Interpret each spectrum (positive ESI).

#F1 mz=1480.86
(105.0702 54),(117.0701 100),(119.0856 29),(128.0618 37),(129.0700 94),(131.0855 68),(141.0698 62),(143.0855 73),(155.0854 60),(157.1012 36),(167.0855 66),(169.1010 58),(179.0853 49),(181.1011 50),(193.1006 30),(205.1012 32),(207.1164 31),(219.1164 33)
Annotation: Low-mass fragments fit 169.1010 C13H13+, 157.1012 C12H13+, 155.0854 C12H11+, 143.0855 C11H11+, 141.0698 C11H9+, 131.0855 C10H11+, 129.0700 C10H9+, 119.0856 C9H11+, 117.0701 C9H9+, 105.0702 C8H9+. Formula: undetermined. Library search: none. tR 7.8 min.

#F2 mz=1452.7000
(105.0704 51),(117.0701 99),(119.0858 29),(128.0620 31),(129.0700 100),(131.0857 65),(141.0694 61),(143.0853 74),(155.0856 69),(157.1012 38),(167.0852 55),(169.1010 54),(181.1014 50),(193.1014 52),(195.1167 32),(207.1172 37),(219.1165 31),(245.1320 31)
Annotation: Low-mass fragments fit 169.1010 C13H13+, 157.1012 C12H13+, 155.0856 C12H11+, 143.0853 C11H11+, 141.0694 C11H9+, 131.0857 C10H11+, 129.0700 C10H9+, 119.0858 C9H11+, 117.0701 C9H9+, 105.0704 C8H9+. Formula: undetermined. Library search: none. tR 8.0 min.

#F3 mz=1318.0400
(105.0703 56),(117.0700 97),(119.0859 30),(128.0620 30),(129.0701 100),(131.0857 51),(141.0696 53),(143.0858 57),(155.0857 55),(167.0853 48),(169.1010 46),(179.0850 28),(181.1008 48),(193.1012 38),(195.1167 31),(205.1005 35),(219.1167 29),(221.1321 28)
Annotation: Low-mass fragments fit 169.1010 C13H13+, 155.0857 C12H11+, 143.0858 C11H11+, 141.0696 C11H9+, 131.0857 C10H11+, 129.0701 C10H9+, 119.0859 C9H11+, 117.0700 C9H9+, 105.0703 C8H9+. Formula: undetermined. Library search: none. tR 7.7 min.

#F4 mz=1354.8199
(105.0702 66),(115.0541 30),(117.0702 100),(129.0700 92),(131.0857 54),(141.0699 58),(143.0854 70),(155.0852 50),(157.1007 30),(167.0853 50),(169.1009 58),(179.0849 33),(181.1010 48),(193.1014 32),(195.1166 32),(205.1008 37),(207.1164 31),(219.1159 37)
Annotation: Low-mass fragments fit 169.1009 C13H13+, 157.1007 C12H13+, 155.0852 C12H11+, 143.0854 C11H11+, 141.0699 C11H9+, 131.0857 C10H11+, 129.0700 C10H9+, 117.0702 C9H9+, 115.0541 C9H7+, 105.0702 C8H9+. Formula: undetermined. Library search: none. tR 7.7 min.

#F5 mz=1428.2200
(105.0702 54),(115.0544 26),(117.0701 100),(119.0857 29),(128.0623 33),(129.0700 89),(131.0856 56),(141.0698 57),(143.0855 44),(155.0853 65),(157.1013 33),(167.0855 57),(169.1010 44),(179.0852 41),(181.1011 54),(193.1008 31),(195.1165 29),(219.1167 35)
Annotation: Low-mass fragments fit 169.1010 C13H13+, 157.1013 C12H13+, 155.0853 C12H11+, 143.0855 C11H11+, 141.0698 C11H9+, 131.0856 C10H11+, 129.0700 C10H9+, 119.0857 C9H11+, 117.0701 C9H9+, 115.0544 C9H7+, 105.0702 C8H9+. Formula: undetermined. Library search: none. tR 7.8 min.

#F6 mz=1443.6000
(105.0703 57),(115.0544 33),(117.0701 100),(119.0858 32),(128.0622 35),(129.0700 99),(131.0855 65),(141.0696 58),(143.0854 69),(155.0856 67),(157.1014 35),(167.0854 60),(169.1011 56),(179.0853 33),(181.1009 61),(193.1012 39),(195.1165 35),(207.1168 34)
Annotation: Low-mass fragments fit 169.1011 C13H13+, 157.1014 C12H13+, 155.0856 C12H11+, 143.0854 C11H11+, 141.0696 C11H9+, 131.0855 C10H11+, 129.0700 C10H9+, 119.0858 C9H11+, 117.0701 C9H9+, 115.0544 C9H7+, 105.0703 C8H9+. Formula: undetermined. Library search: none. tR 7.7 min.

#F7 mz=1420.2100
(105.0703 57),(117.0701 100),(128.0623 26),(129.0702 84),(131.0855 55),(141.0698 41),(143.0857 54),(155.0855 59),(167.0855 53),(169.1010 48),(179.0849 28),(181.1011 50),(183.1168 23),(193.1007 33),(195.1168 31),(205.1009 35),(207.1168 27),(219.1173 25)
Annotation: Low-mass fragments fit 169.1010 C13H13+, 155.0855 C12H11+, 143.0857 C11H11+, 141.0698 C11H9+, 131.0855 C10H11+, 129.0702 C10H9+, 117.0701 C9H9+, 105.0703 C8H9+. Formula: undetermined. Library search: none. tR 7.8 min.

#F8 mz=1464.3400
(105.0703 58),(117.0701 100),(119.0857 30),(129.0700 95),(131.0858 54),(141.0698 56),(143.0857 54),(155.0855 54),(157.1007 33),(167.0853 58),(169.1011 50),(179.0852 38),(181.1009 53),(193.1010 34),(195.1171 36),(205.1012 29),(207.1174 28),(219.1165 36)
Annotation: Low-mass fragments fit 169.1011 C13H13+, 157.1007 C12H13+, 155.0855 C12H11+, 143.0857 C11H11+, 141.0698 C11H9+, 131.0858 C10H11+, 129.0700 C10H9+, 119.0857 C9H11+, 117.0701 C9H9+, 105.0703 C8H9+. Formula: undetermined. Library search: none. tR 7.8 min.

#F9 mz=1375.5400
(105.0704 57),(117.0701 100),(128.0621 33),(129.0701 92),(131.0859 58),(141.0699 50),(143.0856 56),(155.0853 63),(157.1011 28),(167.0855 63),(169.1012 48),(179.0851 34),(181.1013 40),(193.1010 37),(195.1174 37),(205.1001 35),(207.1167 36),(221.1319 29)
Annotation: Low-mass fragments fit 169.1012 C13H13+, 157.1011 C12H13+, 155.0853 C12H11+, 143.0856 C11H11+, 141.0699 C11H9+, 131.0859 C10H11+, 129.0701 C10H9+, 117.0701 C9H9+, 105.0704 C8H9+. Formula: undetermined. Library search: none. tR 7.8 min.

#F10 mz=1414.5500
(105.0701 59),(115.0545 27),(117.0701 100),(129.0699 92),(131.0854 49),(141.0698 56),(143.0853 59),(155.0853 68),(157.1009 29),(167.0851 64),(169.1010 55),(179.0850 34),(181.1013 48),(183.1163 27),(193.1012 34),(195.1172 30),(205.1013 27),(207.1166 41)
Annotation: Low-mass fragments fit 169.1010 C13H13+, 157.1009 C12H13+, 155.0853 C12H11+, 143.0853 C11H11+, 141.0698 C11H9+, 131.0854 C10H11+, 129.0699 C10H9+, 117.0701 C9H9+, 115.0545 C9H7+, 105.0701 C8H9+. Formula: undetermined. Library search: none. tR 7.8 min.

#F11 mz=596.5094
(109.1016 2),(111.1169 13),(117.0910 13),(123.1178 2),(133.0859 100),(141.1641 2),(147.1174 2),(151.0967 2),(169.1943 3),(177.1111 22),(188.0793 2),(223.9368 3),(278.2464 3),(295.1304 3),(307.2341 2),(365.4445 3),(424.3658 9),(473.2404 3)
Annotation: Low-mass fragments fit 133.0859 C6H13O3+, 117.0910 C6H13O2+, 111.1169 C8H15+. Formula: undetermined. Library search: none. tR 7.8 min.

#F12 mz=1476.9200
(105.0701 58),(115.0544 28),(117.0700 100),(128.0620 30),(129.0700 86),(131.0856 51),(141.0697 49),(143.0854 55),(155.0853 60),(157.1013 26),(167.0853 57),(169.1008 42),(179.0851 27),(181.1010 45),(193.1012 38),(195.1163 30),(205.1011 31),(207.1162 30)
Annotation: Low-mass fragments fit 169.1008 C13H13+, 157.1013 C12H13+, 155.0853 C12H11+, 143.0854 C11H11+, 141.0697 C11H9+, 131.0856 C10H11+, 129.0700 C10H9+, 117.0700 C9H9+, 115.0544 C9H7+, 105.0701 C8H9+. Formula: undetermined. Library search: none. tR 7.8 min.

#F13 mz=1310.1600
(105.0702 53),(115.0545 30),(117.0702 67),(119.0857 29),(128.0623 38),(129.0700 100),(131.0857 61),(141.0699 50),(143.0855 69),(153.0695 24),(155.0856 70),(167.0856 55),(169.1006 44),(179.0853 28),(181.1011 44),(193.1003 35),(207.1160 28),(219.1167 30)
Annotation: Low-mass fragments fit 169.1006 C13H13+, 155.0856 C12H11+, 143.0855 C11H11+, 141.0699 C11H9+, 131.0857 C10H11+, 129.0700 C10H9+, 119.0857 C9H11+, 117.0702 C9H9+, 115.0545 C9H7+, 105.0702 C8H9+. Formula: undetermined. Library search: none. tR 7.8 min.

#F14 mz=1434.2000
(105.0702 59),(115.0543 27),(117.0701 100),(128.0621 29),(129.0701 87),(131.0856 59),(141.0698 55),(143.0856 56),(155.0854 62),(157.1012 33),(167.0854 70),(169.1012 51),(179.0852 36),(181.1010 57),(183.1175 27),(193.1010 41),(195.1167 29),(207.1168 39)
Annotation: Low-mass fragments fit 169.1012 C13H13+, 157.1012 C12H13+, 155.0854 C12H11+, 143.0856 C11H11+, 141.0698 C11H9+, 131.0856 C10H11+, 129.0701 C10H9+, 117.0701 C9H9+, 115.0543 C9H7+, 105.0702 C8H9+. Formula: undetermined. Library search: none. tR 7.7 min.

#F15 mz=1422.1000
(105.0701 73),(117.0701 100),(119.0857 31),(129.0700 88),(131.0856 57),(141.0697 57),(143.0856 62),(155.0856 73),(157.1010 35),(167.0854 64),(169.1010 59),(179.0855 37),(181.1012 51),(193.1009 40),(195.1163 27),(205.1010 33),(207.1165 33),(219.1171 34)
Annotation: Low-mass fragments fit 169.1010 C13H13+, 157.1010 C12H13+, 155.0856 C12H11+, 143.0856 C11H11+, 141.0697 C11H9+, 131.0856 C10H11+, 129.0700 C10H9+, 119.0857 C9H11+, 117.0701 C9H9+, 105.0701 C8H9+. Formula: undetermined. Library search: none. tR 7.7 min.

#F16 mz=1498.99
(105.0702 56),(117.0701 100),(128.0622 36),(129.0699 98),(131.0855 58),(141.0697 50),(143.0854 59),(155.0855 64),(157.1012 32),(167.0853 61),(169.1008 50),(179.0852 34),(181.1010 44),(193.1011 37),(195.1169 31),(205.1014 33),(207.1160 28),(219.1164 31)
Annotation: Low-mass fragments fit 169.1008 C13H13+, 157.1012 C12H13+, 155.0855 C12H11+, 143.0854 C11H11+, 141.0697 C11H9+, 131.0855 C10H11+, 129.0699 C10H9+, 117.0701 C9H9+, 105.0702 C8H9+. Formula: undetermined. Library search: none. tR 7.8 min.

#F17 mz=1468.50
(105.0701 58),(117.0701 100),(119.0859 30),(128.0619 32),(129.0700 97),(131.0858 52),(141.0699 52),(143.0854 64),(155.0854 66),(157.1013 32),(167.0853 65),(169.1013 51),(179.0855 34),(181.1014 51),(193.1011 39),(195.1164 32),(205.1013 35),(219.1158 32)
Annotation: Low-mass fragments fit 169.1013 C13H13+, 157.1013 C12H13+, 155.0854 C12H11+, 143.0854 C11H11+, 141.0699 C11H9+, 131.0858 C10H11+, 129.0700 C10H9+, 119.0859 C9H11+, 117.0701 C9H9+, 105.0701 C8H9+. Formula: undetermined. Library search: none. tR 7.8 min.

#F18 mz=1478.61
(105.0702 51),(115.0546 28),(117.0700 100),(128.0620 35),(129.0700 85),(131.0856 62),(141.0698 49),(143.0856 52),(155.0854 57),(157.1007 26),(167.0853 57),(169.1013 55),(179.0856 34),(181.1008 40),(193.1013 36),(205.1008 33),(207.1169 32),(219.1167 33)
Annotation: Low-mass fragments fit 169.1013 C13H13+, 157.1007 C12H13+, 155.0854 C12H11+, 143.0856 C11H11+, 141.0698 C11H9+, 131.0856 C10H11+, 129.0700 C10H9+, 117.0700 C9H9+, 115.0546 C9H7+, 105.0702 C8H9+. Formula: undetermined. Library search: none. tR 7.8 min.

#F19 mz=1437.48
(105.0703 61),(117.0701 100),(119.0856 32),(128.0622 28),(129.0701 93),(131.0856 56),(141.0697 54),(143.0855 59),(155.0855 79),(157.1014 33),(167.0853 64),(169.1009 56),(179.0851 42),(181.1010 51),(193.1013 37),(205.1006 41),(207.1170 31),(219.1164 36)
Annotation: Low-mass fragments fit 169.1009 C13H13+, 157.1014 C12H13+, 155.0855 C12H11+, 143.0855 C11H11+, 141.0697 C11H9+, 131.0856 C10H11+, 129.0701 C10H9+, 119.0856 C9H11+, 117.0701 C9H9+, 105.0703 C8H9+. Formula: undetermined. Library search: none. tR 7.8 min.

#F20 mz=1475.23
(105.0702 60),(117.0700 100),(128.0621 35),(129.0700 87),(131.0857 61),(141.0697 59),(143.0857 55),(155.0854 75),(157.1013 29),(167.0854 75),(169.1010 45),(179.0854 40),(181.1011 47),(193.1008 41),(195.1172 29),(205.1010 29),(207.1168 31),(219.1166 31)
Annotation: Low-mass fragments fit 169.1010 C13H13+, 157.1013 C12H13+, 155.0854 C12H11+, 143.0857 C11H11+, 141.0697 C11H9+, 131.0857 C10H11+, 129.0700 C10H9+, 117.0700 C9H9+, 105.0702 C8H9+. Formula: undetermined. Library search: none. tR 7.7 min.

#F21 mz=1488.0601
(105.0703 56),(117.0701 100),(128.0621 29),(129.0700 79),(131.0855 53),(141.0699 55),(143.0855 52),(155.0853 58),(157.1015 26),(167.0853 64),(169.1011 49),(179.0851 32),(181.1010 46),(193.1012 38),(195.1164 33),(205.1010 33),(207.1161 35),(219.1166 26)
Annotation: Low-mass fragments fit 169.1011 C13H13+, 157.1015 C12H13+, 155.0853 C12H11+, 143.0855 C11H11+, 141.0699 C11H9+, 131.0855 C10H11+, 129.0700 C10H9+, 117.0701 C9H9+, 105.0703 C8H9+. Formula: undetermined. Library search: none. tR 7.7 min.

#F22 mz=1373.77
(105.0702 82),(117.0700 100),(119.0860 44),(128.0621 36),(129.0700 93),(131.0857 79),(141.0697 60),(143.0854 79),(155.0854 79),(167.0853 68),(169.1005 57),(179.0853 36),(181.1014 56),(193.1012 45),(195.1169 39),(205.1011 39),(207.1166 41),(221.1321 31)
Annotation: Low-mass fragments fit 169.1005 C13H13+, 155.0854 C12H11+, 143.0854 C11H11+, 141.0697 C11H9+, 131.0857 C10H11+, 129.0700 C10H9+, 119.0860 C9H11+, 117.0700 C9H9+, 105.0702 C8H9+. Formula: undetermined. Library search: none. tR 7.8 min.

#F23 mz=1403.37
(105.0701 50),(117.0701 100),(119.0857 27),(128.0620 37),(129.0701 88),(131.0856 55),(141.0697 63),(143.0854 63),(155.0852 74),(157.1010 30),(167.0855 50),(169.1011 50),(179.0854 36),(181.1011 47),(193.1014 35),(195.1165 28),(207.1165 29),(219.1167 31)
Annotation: Low-mass fragments fit 169.1011 C13H13+, 157.1010 C12H13+, 155.0852 C12H11+, 143.0854 C11H11+, 141.0697 C11H9+, 131.0856 C10H11+, 129.0701 C10H9+, 119.0857 C9H11+, 117.0701 C9H9+, 105.0701 C8H9+. Formula: undetermined. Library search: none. tR 7.8 min.

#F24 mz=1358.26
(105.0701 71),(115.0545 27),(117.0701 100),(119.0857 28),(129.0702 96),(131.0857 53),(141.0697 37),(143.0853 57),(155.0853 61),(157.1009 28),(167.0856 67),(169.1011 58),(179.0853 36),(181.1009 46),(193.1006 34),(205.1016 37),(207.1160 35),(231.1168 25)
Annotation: Low-mass fragments fit 169.1011 C13H13+, 157.1009 C12H13+, 155.0853 C12H11+, 143.0853 C11H11+, 141.0697 C11H9+, 131.0857 C10H11+, 129.0702 C10H9+, 119.0857 C9H11+, 117.0701 C9H9+, 115.0545 C9H7+, 105.0701 C8H9+. Formula: undetermined. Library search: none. tR 7.8 min.

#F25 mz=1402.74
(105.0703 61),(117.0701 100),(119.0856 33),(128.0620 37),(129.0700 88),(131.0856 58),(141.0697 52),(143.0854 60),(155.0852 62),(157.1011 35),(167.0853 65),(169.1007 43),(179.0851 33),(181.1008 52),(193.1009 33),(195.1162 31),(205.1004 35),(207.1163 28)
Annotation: Low-mass fragments fit 169.1007 C13H13+, 157.1011 C12H13+, 155.0852 C12H11+, 143.0854 C11H11+, 141.0697 C11H9+, 131.0856 C10H11+, 129.0700 C10H9+, 119.0856 C9H11+, 117.0701 C9H9+, 105.0703 C8H9+. Formula: undetermined. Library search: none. tR 7.7 min.

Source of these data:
Organisms in the study include: Homo sapiens, Felis catus
Instrument: qExactive
Method: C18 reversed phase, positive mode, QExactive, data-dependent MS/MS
Extract: 70% methanol swab extract
Data set: Fermentation Festival Samples GNPS
